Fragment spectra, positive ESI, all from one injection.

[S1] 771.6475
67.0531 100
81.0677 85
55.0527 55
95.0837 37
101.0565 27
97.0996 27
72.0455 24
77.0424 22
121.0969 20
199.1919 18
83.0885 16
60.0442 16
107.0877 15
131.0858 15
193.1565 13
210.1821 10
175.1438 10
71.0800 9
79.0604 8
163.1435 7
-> Small ions: 131.0858 C10H11+, 60.0442 C2H6NO+. Eluted at 1772 s.

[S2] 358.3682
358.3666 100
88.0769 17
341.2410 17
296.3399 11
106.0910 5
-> Tentative composition C22H48NO2+. A better scan would help confirm this. Eluted at 1780 s.

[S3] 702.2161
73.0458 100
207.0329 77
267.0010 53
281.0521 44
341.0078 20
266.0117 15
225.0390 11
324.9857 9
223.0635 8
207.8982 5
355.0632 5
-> Likely siloxane background ion. Eluted at 1811 s.

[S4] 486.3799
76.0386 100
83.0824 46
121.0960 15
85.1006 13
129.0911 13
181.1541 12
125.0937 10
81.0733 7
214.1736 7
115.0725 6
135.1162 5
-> Tentative composition C27H52NO6+. Eluted at 1836 s.
Assigned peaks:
  76.0386 C2H6NO2+
  85.1006 C6H13+
  129.0911 C7H13O2+
  135.1162 C10H15+

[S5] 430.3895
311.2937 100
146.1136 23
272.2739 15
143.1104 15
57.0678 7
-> Tentative composition C25H52NO4+. Eluted at 1847 s.
Assigned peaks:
  311.2937 C20H39O2+

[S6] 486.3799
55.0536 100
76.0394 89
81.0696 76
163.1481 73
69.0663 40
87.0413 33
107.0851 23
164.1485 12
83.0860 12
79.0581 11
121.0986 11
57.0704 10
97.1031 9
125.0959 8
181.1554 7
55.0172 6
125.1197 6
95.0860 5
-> Small ions: 163.1481 C12H19+, 107.0851 C8H11+, 83.0860 C6H11+, 81.0696 C6H9+, 76.0394 C2H6NO2+, 57.0704 C4H9+, 55.0536 C4H7+, 55.0172 C3H3O+. Eluted at 1849 s.

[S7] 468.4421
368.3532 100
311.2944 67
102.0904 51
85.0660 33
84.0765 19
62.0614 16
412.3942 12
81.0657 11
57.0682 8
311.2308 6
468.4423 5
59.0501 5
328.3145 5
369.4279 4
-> Likely CCCCCCCCCCCCCCCCCC(=O)OCCN1C(C)(C)CC(O)CC1(C)C or a close isomer (C29H57NO3, [M+H]+). Class: Fatty Acyls. Eluted at 1878 s.
Structure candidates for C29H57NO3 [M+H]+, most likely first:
  CCCCCCCCCCCCCCCCCC(=O)OCCN1C(C)(C)CC(O)CC1(C)C, p=71%
  something else, p=29%
Assigned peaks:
  59.0501 C3H7O+
  102.0904 C5H12NO+
  311.2944 C20H39O2+
  368.3532 C23H46NO2+
  468.4423 C29H58NO3+ (precursor)

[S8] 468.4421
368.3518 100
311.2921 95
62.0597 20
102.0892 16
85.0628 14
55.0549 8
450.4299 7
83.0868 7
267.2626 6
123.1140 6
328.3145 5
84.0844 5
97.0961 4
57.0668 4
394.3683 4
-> Likely CCCCCCCCCCCCCCCCCC(=O)OCCN1C(C)(C)CC(O)CC1(C)C or a close isomer (C29H57NO3, [M+H]+). Class: Fatty Acyls. Eluted at 1891 s.
Structure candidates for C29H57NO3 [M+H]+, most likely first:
  CCCCCCCCCCCCCCCCCC(=O)OCCN1C(C)(C)CC(O)CC1(C)C, p=71%
  something else, p=29%
Assigned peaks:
  55.0549 C4H7+
  62.0597 C2H8NO+
  311.2921 C20H39O2+
  368.3518 C23H46NO2+
  394.3683 C25H48NO2+ loss of C4H10O
  450.4299 C29H56NO2+ loss of H2O

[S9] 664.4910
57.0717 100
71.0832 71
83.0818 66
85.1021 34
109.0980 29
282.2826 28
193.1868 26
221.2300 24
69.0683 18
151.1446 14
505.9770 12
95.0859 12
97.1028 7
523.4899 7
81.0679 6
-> The ion is C35H71NO8P+. A better scan would help confirm this. Some main peaks are unassigned, so the spectrum may be mixed. Eluted at 2024 s.

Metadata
Organism or sample type: Vibrio cholerae
Acquired on: 6530A Q-TOF LC/MS
Medium: Lysogeny Broth
Strain: O1 El Tor A1552 smooth variant
Data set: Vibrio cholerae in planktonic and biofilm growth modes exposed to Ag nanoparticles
Keywords: vibrio cholerae, silver nanoparticles, planktonic, biofilm
